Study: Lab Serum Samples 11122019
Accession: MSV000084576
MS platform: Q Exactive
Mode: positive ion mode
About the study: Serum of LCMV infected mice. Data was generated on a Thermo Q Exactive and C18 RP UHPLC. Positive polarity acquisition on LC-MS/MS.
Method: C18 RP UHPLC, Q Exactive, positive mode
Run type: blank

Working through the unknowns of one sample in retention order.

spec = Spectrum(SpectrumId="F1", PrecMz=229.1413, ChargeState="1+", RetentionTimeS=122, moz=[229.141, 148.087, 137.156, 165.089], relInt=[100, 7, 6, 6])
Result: Ion formula probably C10H22NaO4+.
Chance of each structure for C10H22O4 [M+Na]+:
Triethylene glycol monobutyl ether, CCCCOCCOCCOCCO (0.11)
none of these (0.89)

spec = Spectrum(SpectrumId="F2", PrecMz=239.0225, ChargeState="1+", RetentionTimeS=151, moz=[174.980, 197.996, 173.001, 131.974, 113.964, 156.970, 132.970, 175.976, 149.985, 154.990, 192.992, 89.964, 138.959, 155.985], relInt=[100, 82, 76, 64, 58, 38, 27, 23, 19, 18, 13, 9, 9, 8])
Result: Likely inorganic or metal-containing ion.

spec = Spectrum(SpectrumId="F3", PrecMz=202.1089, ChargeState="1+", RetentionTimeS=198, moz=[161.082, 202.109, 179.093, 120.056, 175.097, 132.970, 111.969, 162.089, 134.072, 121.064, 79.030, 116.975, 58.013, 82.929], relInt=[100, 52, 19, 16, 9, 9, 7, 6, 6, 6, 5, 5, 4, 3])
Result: Composition C10H12N5+; not identified further. A better scan would help confirm this.
Fragment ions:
79.030: C4H3N2+
120.056: C6H6N3+ loss of C4H6N2
134.072: C7H8N3+ loss of C3H4N2
161.082: C8H9N4+ loss of C2H3N
202.109: C10H12N5+ (precursor)

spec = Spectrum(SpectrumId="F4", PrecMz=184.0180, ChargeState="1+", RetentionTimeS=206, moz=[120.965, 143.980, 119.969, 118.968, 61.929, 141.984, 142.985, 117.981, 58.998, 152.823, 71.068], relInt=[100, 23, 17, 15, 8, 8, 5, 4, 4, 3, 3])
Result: Likely inorganic or metal-containing ion.

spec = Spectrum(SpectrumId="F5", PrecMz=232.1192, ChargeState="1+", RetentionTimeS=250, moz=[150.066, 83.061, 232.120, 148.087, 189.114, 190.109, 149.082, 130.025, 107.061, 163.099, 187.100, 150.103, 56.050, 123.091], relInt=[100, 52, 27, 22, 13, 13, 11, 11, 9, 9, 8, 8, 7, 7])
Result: Ion formula probably C11H14N5O+. A better scan would help confirm this.
Fragment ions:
56.050: C3H6N+
83.061: C4H7N2+
107.061: C6H7N2+
123.091: C7H11N2+
148.087: C8H10N3+ loss of C3H4N2O
149.082: C7H9N4+ loss of C4H5NO
150.066: C7H8N3O+ loss of C4H6N2
150.103: C8H12N3+ loss of C3H2N2O
163.099: C8H11N4+ loss of C3H3NO
187.100: C10H11N4+ loss of CH3NO
189.114: C10H13N4+ loss of HNCO
190.109: C9H12N5+ loss of C2H2O
232.120: C11H14N5O+ (precursor)

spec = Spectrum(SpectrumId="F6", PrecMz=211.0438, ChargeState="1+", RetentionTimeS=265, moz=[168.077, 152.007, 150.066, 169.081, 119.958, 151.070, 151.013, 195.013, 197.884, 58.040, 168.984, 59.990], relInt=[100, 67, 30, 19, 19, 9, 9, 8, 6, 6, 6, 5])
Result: No confident match or formula.

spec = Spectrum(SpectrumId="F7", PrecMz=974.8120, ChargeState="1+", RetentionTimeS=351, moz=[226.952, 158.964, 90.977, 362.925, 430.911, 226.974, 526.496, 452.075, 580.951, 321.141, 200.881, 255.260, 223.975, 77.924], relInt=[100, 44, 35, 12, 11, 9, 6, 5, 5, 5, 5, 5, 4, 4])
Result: Reads as salt cluster ion (C14H10O24F6Na13+).

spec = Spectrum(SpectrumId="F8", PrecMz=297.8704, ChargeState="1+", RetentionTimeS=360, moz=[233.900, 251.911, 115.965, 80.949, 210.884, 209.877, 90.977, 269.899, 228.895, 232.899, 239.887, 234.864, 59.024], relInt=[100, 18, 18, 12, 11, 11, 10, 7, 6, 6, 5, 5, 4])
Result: Likely inorganic or metal-containing ion.

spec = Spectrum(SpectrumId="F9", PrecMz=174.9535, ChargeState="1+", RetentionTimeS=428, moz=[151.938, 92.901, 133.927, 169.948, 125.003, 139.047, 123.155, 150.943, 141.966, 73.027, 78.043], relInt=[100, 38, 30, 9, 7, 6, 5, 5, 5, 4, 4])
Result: Likely inorganic or metal-containing ion.

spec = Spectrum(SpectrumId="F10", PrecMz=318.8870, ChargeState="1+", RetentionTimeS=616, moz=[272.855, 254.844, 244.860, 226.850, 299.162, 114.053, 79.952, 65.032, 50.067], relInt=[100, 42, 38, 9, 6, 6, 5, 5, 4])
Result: Likely inorganic or metal-containing ion.

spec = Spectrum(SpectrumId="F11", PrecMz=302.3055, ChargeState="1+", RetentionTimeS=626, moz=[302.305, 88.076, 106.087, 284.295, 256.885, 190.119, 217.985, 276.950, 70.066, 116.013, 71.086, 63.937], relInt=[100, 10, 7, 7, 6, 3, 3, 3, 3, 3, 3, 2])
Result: Composition C18H40NO2+; not identified further.

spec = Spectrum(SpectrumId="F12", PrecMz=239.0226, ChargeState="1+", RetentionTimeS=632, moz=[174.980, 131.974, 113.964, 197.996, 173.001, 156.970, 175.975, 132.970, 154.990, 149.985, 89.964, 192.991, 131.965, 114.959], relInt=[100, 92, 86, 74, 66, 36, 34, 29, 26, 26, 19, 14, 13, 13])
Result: Likely inorganic or metal-containing ion.

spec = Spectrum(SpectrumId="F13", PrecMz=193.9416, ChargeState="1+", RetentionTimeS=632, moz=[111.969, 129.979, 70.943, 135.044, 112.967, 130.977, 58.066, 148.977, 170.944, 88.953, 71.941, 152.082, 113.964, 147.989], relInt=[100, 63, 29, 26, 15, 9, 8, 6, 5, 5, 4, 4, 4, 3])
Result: Likely inorganic or metal-containing ion.

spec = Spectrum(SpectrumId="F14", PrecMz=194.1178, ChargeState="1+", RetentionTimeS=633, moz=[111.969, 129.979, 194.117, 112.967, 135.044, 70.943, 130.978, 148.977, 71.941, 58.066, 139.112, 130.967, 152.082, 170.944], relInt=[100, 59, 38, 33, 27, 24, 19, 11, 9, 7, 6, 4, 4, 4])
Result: Likely formula C11H16NO2 ([M]+, ion C11H16NO2+). Much of the strong signal is not assigned to this ion.

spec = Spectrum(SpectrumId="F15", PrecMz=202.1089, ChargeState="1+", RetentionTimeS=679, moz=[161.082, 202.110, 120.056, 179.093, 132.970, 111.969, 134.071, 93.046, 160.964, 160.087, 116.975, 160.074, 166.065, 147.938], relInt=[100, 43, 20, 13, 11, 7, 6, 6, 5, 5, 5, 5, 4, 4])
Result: Composition C10H12N5+; not identified further. A better scan would help confirm this.
Fragment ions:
93.046: C5H5N2+
120.056: C6H6N3+ loss of C4H6N2
134.071: C7H8N3+ loss of C3H4N2
160.087: C9H10N3+ loss of CH2N2
161.082: C8H9N4+ loss of C2H3N
202.110: C10H12N5+ (precursor)

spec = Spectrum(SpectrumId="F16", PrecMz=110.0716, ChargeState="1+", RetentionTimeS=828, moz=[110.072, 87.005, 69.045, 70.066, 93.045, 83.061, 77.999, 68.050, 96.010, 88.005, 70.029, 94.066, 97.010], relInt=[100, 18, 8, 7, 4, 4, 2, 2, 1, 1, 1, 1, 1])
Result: Composition C5H8N3+; not identified further.
Fragment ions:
68.050: C4H6N+ loss of CH2N2
69.045: C3H5N2+ loss of C2H3N
70.066: C4H8N+ loss of CN2
83.061: C4H7N2+ loss of HCN
93.045: C5H5N2+ loss of NH3
110.072: C5H8N3+ (precursor)

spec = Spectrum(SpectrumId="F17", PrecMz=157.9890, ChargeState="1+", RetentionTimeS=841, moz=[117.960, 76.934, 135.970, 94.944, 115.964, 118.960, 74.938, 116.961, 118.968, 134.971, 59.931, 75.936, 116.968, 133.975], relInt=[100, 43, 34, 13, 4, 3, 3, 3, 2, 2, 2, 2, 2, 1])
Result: Likely inorganic or metal-containing ion.

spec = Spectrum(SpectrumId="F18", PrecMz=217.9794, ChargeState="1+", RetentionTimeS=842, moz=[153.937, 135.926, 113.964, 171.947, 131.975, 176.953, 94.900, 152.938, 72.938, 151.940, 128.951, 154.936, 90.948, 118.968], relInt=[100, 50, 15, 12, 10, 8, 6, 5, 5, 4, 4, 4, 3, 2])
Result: Likely inorganic or metal-containing ion.
